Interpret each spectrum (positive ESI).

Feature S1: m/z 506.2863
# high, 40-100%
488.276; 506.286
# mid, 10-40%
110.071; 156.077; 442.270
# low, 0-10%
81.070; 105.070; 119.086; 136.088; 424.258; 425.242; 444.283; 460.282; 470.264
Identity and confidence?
Likely formula C26H39N3O7 ([M+H]+, ion C26H40N3O7+). (p = 0.80). Retention 7.3 min. CE 32.
Peaks:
110.071 C5H8N3+
156.077 C6H10N3O2+
424.258 C25H34N3O3+ (CH6O4 lost)
442.270 C25H36N3O4+ (CH2O2 + H2O lost)
488.276 C26H38N3O6+ (H2O lost)
506.286 C26H40N3O7+ (precursor)

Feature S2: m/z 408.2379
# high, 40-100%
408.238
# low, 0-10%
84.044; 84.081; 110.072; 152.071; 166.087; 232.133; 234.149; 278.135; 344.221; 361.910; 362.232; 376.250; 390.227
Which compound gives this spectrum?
Likely formula C22H33NO6 ([M+H]+, ion C22H34NO6+). (p = 0.73). Retention 7.3 min. CE 32.
Peaks:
84.044 C4H6NO+
84.081 C5H10N+
152.071 C8H10NO2+
166.087 C9H12NO2+
232.133 C14H18NO2+
234.149 C14H20NO2+
362.232 C21H32NO4+ (CH2O2 lost)
390.227 C22H32NO5+ (H2O lost)
408.238 C22H34NO6+ (precursor)

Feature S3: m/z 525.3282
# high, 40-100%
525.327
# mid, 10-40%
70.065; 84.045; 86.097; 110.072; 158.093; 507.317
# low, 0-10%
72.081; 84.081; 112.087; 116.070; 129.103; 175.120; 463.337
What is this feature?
Best ion formula, uncertain: C26H45N4O7+. (p = 0.79). Retention 7.3 min. CE 32.
Peaks:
70.065 C4H8N+
72.081 C4H10N+
84.045 C4H6NO+
84.081 C5H10N+
86.097 C5H12N+
110.072 C5H8N3+
112.087 C5H10N3+
116.070 C5H10NO2+
129.103 C6H13N2O+
158.093 C6H12N3O2+
175.120 C6H15N4O2+
507.317 C26H43N4O6+ (H2O lost)
525.327 C26H45N4O7+ (precursor)

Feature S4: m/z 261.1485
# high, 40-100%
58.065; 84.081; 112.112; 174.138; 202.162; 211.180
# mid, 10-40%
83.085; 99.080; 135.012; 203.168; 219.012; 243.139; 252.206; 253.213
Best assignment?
Small ions: 112.112 C7H14N+, 99.080 C6H11O+, 84.081 C5H10N+, 58.065 C3H8N+. Possible markers: 84.081 (lysine or pipecolate immonium). No formula scored well. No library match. The spectrum may be mixed. Retention 6.9 min. CE 32.

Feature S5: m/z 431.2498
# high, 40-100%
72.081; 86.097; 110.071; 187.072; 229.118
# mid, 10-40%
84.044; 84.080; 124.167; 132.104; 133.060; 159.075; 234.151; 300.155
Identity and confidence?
Likely formula C19H34N4O7 ([M+H]+, ion C19H35N4O7+). This scan alone may not settle the call. (p = 0.93). Retention 7.0 min. CE 32.
Peaks:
72.081 C4H10N+
84.044 C4H6NO+
84.080 C5H10N+
86.097 C5H12N+
110.071 C5H8N3+
187.072 C7H11N2O4+
229.118 C10H17N2O4+
300.155 C13H22N3O5+

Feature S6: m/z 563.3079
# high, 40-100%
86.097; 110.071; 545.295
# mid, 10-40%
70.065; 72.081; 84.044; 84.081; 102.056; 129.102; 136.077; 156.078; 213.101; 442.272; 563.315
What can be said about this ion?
Small ions: 129.102 C6H13N2O+, 110.071 C5H8N3+, 102.056 C4H8NO2+, 86.097 C5H12N+, 84.081 C5H10N+, 84.044 C4H6NO+, 72.081 C4H10N+, 70.065 C4H8N+. Possible markers: 110.071 (histidine immonium), 86.097 (leucine or isoleucine immonium), 84.081 (lysine or pipecolate immonium). No formula scored well. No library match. The spectrum may be mixed. Retention 7.2 min. CE 32.

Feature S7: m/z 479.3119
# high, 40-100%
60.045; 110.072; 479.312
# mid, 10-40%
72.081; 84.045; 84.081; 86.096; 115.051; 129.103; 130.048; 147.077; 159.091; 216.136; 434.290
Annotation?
Composition C26H43N2O6+; not identified further. This scan alone may not settle the call. (p = 0.95) The spectrum may be mixed. Retention 6.8 min. CE 32.
Peaks:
60.045 C2H6NO+
72.081 C4H10N+
84.045 C4H6NO+
84.081 C5H10N+
86.096 C5H12N+
115.051 C4H7N2O2+
129.103 C6H13N2O+
147.077 C5H11N2O3+
159.091 C10H11N2+
434.290 C25H40NO5+ (CH3NO lost)
479.312 C26H43N2O6+ (precursor)

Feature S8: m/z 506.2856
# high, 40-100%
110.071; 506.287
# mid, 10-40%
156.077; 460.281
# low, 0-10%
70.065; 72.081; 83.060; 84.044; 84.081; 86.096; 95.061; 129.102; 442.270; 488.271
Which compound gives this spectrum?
Likely formula C26H39N3O7 ([M+H]+, ion C26H40N3O7+). (p = 0.86). Retention 7.0 min. CE 32.
Peaks:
70.065 C4H8N+
72.081 C4H10N+
83.060 C4H7N2+
84.044 C4H6NO+
84.081 C5H10N+
86.096 C5H12N+
95.061 C5H7N2+
110.071 C5H8N3+
129.102 C6H13N2O+
156.077 C6H10N3O2+
442.270 C25H36N3O4+ (CH2O2 + H2O lost)
460.281 C25H38N3O5+ (CH2O2 lost)
506.287 C26H40N3O7+ (precursor)

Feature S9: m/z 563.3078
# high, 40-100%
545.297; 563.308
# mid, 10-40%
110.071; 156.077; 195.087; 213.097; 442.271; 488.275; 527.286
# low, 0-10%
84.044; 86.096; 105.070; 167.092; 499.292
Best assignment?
Best ion formula, uncertain: C28H43N4O8+. (p = 0.59). Retention 7.0 min. CE 32.
Peaks:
84.044 C4H6NO+
86.096 C5H12N+
105.070 C8H9+
110.071 C5H8N3+
156.077 C6H10N3O2+
213.097 C7H17O7+
442.271 C25H36N3O4+
488.275 C26H38N3O6+ (C2H5NO2 lost)
499.292 C27H39N4O5+ (CH2O2 + H2O lost)
527.286 C28H39N4O6+ (2 H2O lost)
545.297 C28H41N4O7+ (H2O lost)
563.308 C28H43N4O8+ (precursor)

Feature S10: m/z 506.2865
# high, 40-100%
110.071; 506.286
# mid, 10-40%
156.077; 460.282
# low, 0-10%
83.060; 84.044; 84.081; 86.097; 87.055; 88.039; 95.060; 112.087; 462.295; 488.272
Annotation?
Likely formula C26H39N3O7 ([M+H]+, ion C26H40N3O7+). (p = 0.85). Retention 6.9 min. CE 32.
Peaks:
83.060 C4H7N2+
84.044 C4H6NO+
84.081 C5H10N+
86.097 C5H12N+
87.055 C3H7N2O+
88.039 C3H6NO2+
95.060 C5H7N2+
110.071 C5H8N3+
112.087 C5H10N3+
156.077 C6H10N3O2+
460.282 C25H38N3O5+ (CH2O2 lost)
506.286 C26H40N3O7+ (precursor)

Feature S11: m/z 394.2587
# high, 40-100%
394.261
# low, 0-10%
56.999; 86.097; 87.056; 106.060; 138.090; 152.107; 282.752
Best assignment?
Best ion formula, uncertain: C22H36NO5+. The spectrum may be mixed. Retention 7.0 min. CE 32.

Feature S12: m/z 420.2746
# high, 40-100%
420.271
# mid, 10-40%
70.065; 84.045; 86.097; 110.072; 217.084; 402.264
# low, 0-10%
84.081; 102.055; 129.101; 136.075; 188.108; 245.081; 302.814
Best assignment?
Mass differences fit H2O to 402.264. Small ions: 136.075 C8H10NO+, 110.072 C5H8N3+, 102.055 C4H8NO2+, 86.097 C5H12N+, 84.081 C5H10N+, 84.045 C4H6NO+, 70.065 C4H8N+. Possible markers: 136.075 (tyrosine immonium), 110.072 (histidine immonium), 86.097 (leucine or isoleucine immonium). No formula scored well. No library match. The spectrum may be mixed. Retention 7.1 min. CE 32.

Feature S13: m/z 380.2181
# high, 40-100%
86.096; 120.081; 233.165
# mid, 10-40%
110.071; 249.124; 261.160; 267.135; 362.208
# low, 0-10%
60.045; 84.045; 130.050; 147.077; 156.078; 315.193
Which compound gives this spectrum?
Likely formula C19H29N3O5 ([M+H]+, ion C19H30N3O5+). (p = 0.97). Retention 6.8 min. CE 32.
Candidates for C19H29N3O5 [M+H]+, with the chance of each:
Leu-Phe-Thr, CC(C)CC(N)C(=O)NC(Cc1ccccc1)C(=O)NC(C(=O)O)C(C)O 23%
not listed 77%
Peaks:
60.045 C2H6NO+
84.045 C4H6NO+
86.096 C5H12N+
110.071 C5H8N3+
120.081 C8H10N+
130.050 C5H8NO3+
147.077 C5H11N2O3+
233.165 C14H21N2O+
249.124 C13H17N2O3+
261.160 C15H21N2O2+
267.135 C13H19N2O4+
362.208 C19H28N3O4+ (H2O lost)

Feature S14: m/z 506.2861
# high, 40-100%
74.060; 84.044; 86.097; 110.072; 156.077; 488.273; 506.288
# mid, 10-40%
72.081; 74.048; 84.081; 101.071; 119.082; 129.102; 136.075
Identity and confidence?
Likely formula C26H39N3O7 ([M+H]+, ion C26H40N3O7+). This scan alone may not settle the call. (p = 0.79) The spectrum may be mixed. Retention 7.1 min. CE 32.
Peaks:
72.081 C4H10N+
74.060 C3H8NO+
84.044 C4H6NO+
84.081 C5H10N+
86.097 C5H12N+
101.071 C4H9N2O+
110.072 C5H8N3+
119.082 C4H11N2O2+
129.102 C6H13N2O+
136.075 C8H10NO+
156.077 C6H10N3O2+
506.288 C26H40N3O7+ (precursor)

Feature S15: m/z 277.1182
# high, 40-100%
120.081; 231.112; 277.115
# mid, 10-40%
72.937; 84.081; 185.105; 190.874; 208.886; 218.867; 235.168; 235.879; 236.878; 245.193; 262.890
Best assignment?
Mass differences fit CH2O2 to 231.112. Small ions: 120.081 C8H10N+, 84.081 C5H10N+. Possible markers: 120.081 (phenylalanine immonium). No formula scored well. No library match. Retention 7.2 min. CE 32.

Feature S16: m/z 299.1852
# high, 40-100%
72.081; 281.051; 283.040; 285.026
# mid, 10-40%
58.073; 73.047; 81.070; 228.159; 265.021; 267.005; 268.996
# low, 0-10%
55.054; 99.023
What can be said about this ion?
Composition C16H27O5+; not identified further. This scan alone may not settle the call. The spectrum may be mixed. Retention 6.9 min. CE 32.

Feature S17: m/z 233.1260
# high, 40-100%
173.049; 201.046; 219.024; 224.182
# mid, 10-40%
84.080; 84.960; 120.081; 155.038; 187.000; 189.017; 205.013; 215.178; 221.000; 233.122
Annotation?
Composition C11H18N2NaO2+; not identified further. Another ion of the same compound would help confirm this. Some main peaks are unassigned, so the spectrum may be mixed. The spectrum may be mixed. Retention 7.2 min. CE 32.

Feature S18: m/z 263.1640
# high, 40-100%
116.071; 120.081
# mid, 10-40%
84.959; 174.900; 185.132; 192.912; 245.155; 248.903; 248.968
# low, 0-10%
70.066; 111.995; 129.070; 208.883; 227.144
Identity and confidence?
Small ions: 129.070 C10H9+, 70.066 C4H8N+. No formula scored well. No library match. The spectrum may be mixed. Retention 6.9 min. CE 32.

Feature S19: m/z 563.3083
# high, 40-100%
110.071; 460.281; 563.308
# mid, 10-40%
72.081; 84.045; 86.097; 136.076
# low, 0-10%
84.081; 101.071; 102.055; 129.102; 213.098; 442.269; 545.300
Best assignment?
Small ions: 136.076 C8H10NO+, 129.102 C6H13N2O+, 110.071 C5H8N3+, 102.055 C4H8NO2+, 101.071 C4H9N2O+, 86.097 C5H12N+, 84.081 C5H10N+, 84.045 C4H6NO+, 72.081 C4H10N+. Possible markers: 136.076 (tyrosine immonium), 110.071 (histidine immonium), 86.097 (leucine or isoleucine immonium). Candidate ion formulas, none certain: C28H43N4O8+, score 0.46. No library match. The spectrum may be mixed. Retention 6.9 min. CE 32.

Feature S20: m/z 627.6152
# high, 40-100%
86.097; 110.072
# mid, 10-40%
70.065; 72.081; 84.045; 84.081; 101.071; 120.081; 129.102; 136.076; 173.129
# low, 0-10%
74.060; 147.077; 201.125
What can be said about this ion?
Small ions: 173.129 C8H17N2O2+, 136.076 C8H10NO+, 129.102 C6H13N2O+, 120.081 C8H10N+, 110.072 C5H8N3+, 101.071 C4H9N2O+, 86.097 C5H12N+, 84.081 C5H10N+, 84.045 C4H6NO+, 74.060 C3H8NO+, 72.081 C4H10N+, 70.065 C4H8N+. Possible markers: 136.076 (tyrosine immonium), 120.081 (phenylalanine immonium), 110.072 (histidine immonium). Candidate ion formulas, none certain: C37H79N4O3+, score 0.17. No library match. The spectrum may be mixed. Retention 7.3 min. CE 32.

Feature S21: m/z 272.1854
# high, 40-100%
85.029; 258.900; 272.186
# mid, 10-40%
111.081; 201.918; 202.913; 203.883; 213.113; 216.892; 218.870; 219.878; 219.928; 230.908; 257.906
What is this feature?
Composition C14H26NO4+; not identified further. This scan alone may not settle the call. Some main peaks are unassigned, so the spectrum may be mixed. Retention 7.1 min. CE 32.

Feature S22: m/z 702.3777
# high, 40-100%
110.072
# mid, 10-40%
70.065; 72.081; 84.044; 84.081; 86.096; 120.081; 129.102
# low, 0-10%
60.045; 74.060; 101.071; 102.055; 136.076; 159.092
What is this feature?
Likely formula C29H51N9O11 ([M+H]+, ion C29H52N9O11+). This scan alone may not settle the call. (p = 0.86). Retention 7.2 min. CE 32.
Peaks:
60.045 C2H6NO+
70.065 C4H8N+
72.081 C4H10N+
74.060 C3H8NO+
84.044 C4H6NO+
84.081 C5H10N+
86.096 C5H12N+
101.071 C4H9N2O+
102.055 C4H8NO2+
110.072 C5H8N3+
120.081 C8H10N+
129.102 C6H13N2O+
136.076 C8H10NO+
159.092 C10H11N2+

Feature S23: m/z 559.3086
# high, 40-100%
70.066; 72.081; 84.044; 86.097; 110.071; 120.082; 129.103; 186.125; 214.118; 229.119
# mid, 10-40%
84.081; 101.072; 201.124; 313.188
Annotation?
Likely formula C24H42N6O9 ([M+H]+, ion C24H43N6O9+). This scan alone may not settle the call. (p = 0.93). Retention 7.0 min. CE 32.
Candidates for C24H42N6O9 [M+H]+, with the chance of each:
CC(C)C(NC(=O)C(CCC(=O)O)NC(=O)C(NC(=O)C(NC(=O)C(N)CC(N)=O)C(C)C)C(C)C)C(=O)O (in silico) 14%
not listed 86%
Peaks:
70.066 C4H8N+
72.081 C4H10N+
84.044 C4H6NO+
84.081 C5H10N+
86.097 C5H12N+
101.072 C4H9N2O+
110.071 C5H8N3+
120.082 C8H10N+
129.103 C6H13N2O+
201.124 C9H17N2O3+
214.118 C7H14N6O2+•
229.119 C10H17N2O4+
313.188 C14H25N4O4+

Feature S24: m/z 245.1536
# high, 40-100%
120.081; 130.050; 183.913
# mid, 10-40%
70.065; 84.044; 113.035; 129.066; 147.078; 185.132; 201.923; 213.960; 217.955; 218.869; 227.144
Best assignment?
Small ions: 70.065 C4H8N+. Possible markers: 70.065 (proline immonium). No formula scored well. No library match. The spectrum may be mixed. Retention 6.9 min. CE 32.

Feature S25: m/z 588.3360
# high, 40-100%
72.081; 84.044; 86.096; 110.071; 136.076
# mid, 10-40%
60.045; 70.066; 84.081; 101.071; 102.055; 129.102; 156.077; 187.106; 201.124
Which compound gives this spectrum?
Likely formula C25H45N7O9 ([M+H]+, ion C25H46N7O9+). This scan alone may not settle the call. (p = 0.92). Retention 7.3 min. CE 32.
Peaks:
60.045 C2H6NO+
70.066 C4H8N+
72.081 C4H10N+
84.044 C4H6NO+
84.081 C5H10N+
86.096 C5H12N+
101.071 C4H9N2O+
102.055 C4H8NO2+
110.071 C5H8N3+
129.102 C6H13N2O+
136.076 C8H10NO+
156.077 C6H10N3O2+
201.124 C9H17N2O3+

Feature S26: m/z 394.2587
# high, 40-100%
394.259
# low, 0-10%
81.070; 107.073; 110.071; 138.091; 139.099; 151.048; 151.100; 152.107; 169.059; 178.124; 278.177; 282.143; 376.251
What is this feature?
Best ion formula, uncertain: C22H36NO5+. This scan alone may not settle the call. (p = 0.70). Retention 7.2 min. CE 32.
Peaks:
81.070 C6H9+
107.073 C7H9N+•
138.091 C8H12NO+
151.100 C9H13NO+•
152.107 C9H14NO+
394.259 C22H36NO5+ (precursor)

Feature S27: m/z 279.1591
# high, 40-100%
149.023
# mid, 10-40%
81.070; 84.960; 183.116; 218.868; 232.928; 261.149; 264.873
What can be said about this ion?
Likely formula C16H22O4 ([M+H]+, ion C16H23O4+). Likely class: Benzene and substituted derivatives. (p = 0.74). Retention 6.9 min. CE 32.
Candidates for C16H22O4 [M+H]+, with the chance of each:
Dibutyl phthalate, CCCCOC(=O)c1ccccc1C(=O)OCCCC 30%
Diisobutyl phthalate, CC(C)COC(=O)c1ccccc1C(=O)OCC(C)C 5%
Octyl hydrogen phthalate, CCCCCCCCOC(=O)c1ccccc1C(=O)O 3%
not listed 62%
Peaks:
81.070 C6H9+
149.023 C8H5O3+
261.149 C16H21O3+ (H2O lost)

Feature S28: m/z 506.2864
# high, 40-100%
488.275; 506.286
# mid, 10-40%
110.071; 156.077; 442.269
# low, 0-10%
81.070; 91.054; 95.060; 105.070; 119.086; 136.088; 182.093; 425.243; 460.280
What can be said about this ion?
Likely formula C26H39N3O7 ([M+H]+, ion C26H40N3O7+). (p = 0.80). Retention 7.2 min. CE 32.
Peaks:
81.070 C6H9+
91.054 C7H7+
95.060 C5H7N2+
105.070 C8H9+
110.071 C5H8N3+
119.086 C9H11+
136.088 C7H10N3+
156.077 C6H10N3O2+
182.093 C8H12N3O2+
425.243 C25H33N2O4+ (CH7NO3 lost)
442.269 C25H36N3O4+ (CH2O2 + H2O lost)
460.280 C25H38N3O5+ (CH2O2 lost)
488.275 C26H38N3O6+ (H2O lost)
506.286 C26H40N3O7+ (precursor)

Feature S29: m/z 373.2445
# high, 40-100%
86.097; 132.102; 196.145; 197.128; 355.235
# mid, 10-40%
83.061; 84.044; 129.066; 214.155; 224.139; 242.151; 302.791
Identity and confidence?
Tentatively Gln-Leu-Ile, CCC(C)C(NC(=O)C(CC(C)C)NC(=O)C(N)CCC(N)=O)C(=O)O or a related isomer (C17H32N4O5, [M+H]+). (p = 0.52). Retention 7.2 min. CE 32.
Candidates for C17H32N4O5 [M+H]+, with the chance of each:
Gln-Ile-Leu, CCC(C)C(NC(=O)C(N)CCC(N)=O)C(=O)NC(CC(C)C)C(=O)O 8%
Gln-Leu-Ile, CCC(C)C(NC(=O)C(CC(C)C)NC(=O)C(N)CCC(N)=O)C(=O)O 5%
Gln-Leu-Leu, CC(C)CC(NC(=O)C(CC(C)C)NC(=O)C(N)CCC(N)=O)C(=O)O 5%
not listed 82%
Peaks:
83.061 C4H7N2+
84.044 C4H6NO+
86.097 C5H12N+
129.066 C5H9N2O2+
132.102 C6H14NO2+
196.145 C10H18N3O+
214.155 C10H20N3O2+
224.139 C11H18N3O2+
242.151 C11H20N3O3+
355.235 C17H31N4O4+ (H2O lost)

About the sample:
Instrument: Thermo Q Exactive HF-X Orbitrap
Run type: pooled QC
This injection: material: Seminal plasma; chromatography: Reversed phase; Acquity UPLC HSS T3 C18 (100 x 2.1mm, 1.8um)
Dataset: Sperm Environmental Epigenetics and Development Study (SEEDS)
